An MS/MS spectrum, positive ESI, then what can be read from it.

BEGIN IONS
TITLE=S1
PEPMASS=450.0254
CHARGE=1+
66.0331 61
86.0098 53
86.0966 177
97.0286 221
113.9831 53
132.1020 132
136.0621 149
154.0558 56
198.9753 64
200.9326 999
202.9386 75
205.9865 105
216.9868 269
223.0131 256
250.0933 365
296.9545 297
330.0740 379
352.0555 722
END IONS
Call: No confident formula. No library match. It comes off at 0.9 min.

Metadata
Species: Mus musculus
Mass spectrometer: Q Exactive
Preparation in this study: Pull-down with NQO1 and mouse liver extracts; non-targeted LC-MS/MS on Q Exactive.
Sample: material: liver extract
Project: Functional Metabolomics - NQO1 substrate screen
